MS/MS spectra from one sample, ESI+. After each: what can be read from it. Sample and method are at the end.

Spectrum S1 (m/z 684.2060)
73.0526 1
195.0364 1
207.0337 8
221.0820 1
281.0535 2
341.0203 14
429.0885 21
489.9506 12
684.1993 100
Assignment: Reads as siloxane background ion. This scan alone may not settle the call. Retention 8.1 min.

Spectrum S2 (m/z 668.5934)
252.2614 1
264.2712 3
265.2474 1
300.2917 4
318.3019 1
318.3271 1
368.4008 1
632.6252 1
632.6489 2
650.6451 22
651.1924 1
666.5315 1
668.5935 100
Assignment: Ion formula C42H79NNaO3+; adduct and structure open. This ion alone may not settle the call. Retention 8.1 min.

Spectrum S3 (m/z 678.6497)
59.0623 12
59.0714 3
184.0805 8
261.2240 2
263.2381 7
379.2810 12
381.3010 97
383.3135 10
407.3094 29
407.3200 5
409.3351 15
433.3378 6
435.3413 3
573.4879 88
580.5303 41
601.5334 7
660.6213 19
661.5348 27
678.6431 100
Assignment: Reads as inorganic or metal-containing ion. This scan alone may not settle the call. Retention 8.1 min.

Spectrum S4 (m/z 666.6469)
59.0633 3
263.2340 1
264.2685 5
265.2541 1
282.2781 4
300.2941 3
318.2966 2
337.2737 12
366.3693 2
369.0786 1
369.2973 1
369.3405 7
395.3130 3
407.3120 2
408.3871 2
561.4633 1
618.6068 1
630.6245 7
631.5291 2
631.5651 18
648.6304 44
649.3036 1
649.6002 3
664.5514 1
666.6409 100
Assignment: Reads as inorganic or metal-containing ion. This scan alone may not settle the call. Retention 8.2 min.

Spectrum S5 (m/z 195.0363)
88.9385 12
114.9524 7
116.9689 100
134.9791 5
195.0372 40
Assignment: Reads as inorganic or metal-containing ion. Retention 8.4 min.

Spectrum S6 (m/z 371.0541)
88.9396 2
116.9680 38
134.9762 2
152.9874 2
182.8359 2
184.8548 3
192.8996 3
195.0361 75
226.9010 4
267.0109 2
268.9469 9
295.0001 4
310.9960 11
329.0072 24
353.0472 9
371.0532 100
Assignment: Reads as metal adduct ion. Retention 8.4 min.

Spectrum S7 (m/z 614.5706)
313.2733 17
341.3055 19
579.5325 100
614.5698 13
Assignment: Ion formula C37H76NO5+; adduct and structure open. This scan alone may not settle the call. Retention 8.4 min.

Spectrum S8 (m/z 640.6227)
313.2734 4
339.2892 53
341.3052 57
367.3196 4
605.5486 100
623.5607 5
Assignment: Ion formula C40H82NO4+; adduct and structure open. Likely class: Glycerolipids. Retention 8.4 min.
Annotated peaks: 313.2734 C19H37O3+; 339.2892 C21H39O3+; 341.3052 C21H41O3+

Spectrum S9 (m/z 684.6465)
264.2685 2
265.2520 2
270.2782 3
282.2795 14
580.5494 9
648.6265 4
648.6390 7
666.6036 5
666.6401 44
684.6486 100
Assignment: Tentatively the lipid Cer 42:0;O4 (C42H85NO5, [M+H]+). Retention 8.4 min.
Annotated peaks: 265.2520 C18H33O+; 282.2795 C18H36NO+; 666.6401 C42H84NO4+ loss of H2O; 684.6486 C42H86NO5+ (precursor)

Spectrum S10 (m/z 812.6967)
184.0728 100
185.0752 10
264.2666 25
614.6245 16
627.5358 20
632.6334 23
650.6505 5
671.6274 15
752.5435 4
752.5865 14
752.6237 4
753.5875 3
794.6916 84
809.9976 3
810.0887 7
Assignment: Losses from the precursor: H2O to 794.6916, C6H12O6 to 632.6334. No confident formula. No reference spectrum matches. Retention 8.4 min.

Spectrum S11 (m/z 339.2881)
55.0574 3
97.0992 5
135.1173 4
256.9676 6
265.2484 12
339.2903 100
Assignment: Best ion formula, uncertain: C21H39O3+. Retention 8.5 min.

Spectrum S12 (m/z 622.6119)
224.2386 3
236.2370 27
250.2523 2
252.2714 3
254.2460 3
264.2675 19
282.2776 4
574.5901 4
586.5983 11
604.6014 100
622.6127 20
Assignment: Tentatively the lipid Cer 40:1;O2 (C40H79NO3, [M+H]+). Retention 8.5 min.
Annotated peaks: 236.2370 C16H30N+; 604.6014 C40H78NO2+ loss of H2O; 622.6127 C40H80NO3+ (precursor)

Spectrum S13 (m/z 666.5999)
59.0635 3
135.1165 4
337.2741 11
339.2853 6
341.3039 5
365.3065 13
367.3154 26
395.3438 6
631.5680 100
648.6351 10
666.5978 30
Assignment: Ion C41H80NO5+, likely [M+NH4]+ of C41H76O5; structure open. Likely class: Glycerolipids. This scan alone may not settle the call. Retention 8.5 min.
Annotated peaks: 135.1165 C10H15+; 337.2741 C21H37O3+; 365.3065 C23H41O3+; 631.5680 C41H75O4+ loss of H2O + NH3; 666.5978 C41H80NO5+ (precursor)

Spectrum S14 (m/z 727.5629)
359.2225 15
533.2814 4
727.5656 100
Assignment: Best ion formula, uncertain: C47H76NaO4+. This ion alone may not settle the call. Retention 8.6 min.
Annotated peaks: 359.2225 C22H31O4+; 727.5656 C47H76NaO4+ (precursor)

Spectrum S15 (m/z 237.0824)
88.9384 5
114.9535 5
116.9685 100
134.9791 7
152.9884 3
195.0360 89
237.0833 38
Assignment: Probably not a sample metabolite as such: calcium adduct ion, CaC8H21O3S+. Retention 8.6 min.

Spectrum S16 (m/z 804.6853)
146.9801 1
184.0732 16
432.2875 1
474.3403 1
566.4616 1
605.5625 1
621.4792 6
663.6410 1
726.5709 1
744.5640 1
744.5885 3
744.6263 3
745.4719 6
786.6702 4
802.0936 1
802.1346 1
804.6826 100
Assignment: Tentatively the lipid LPC 38:0 (C46H94NO7P, [M+H]+). Retention 8.6 min.
Annotated peaks: 184.0732 C5H15NO4P+; 432.2875 C22H43NO5P+; 605.5625 C36H78O4P+; 744.6263 C43H87NO6P+ loss of C3H8O; 804.6826 C46H95NO7P+ (precursor)

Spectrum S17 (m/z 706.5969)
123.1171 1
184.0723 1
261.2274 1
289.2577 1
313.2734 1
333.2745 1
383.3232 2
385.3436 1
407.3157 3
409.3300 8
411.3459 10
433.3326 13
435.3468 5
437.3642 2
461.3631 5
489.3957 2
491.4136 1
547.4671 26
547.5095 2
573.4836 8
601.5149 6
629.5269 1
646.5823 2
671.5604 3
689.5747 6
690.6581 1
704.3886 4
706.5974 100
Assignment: Ion formula C43H80NO6+; adduct and structure open. Likely class: Glycerolipids. Retention 8.6 min.
Annotated peaks: 313.2734 C19H37O3+; 407.3157 C25H43O4+; 409.3300 C25H45O4+; 411.3459 C25H47O4+; 433.3326 C27H45O4+; 435.3468 C27H47O4+; 437.3642 C27H49O4+; 461.3631 C29H49O4+; 489.3957 C31H53O4+; 547.5095 C36H67O3+; 671.5604 C43H75O5+ loss of H2O + NH3; 689.5747 C43H77O6+ loss of NH3; 706.5974 C43H80NO6+ (precursor)

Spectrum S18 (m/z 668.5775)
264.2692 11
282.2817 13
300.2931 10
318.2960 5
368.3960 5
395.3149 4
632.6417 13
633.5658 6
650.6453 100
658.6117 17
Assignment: Best ion formula, uncertain: C40H78NO6+. This scan alone may not settle the call. Retention 8.7 min.

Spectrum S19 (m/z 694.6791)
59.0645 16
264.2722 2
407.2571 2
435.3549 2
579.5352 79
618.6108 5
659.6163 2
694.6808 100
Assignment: Reads as inorganic or metal-containing ion. Retention 8.7 min.

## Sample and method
Source: Homo sapiens
Study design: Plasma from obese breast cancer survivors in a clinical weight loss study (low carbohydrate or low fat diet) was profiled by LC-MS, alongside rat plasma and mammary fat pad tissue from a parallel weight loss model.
Method: QTOF positive mode
Material: plasma
Data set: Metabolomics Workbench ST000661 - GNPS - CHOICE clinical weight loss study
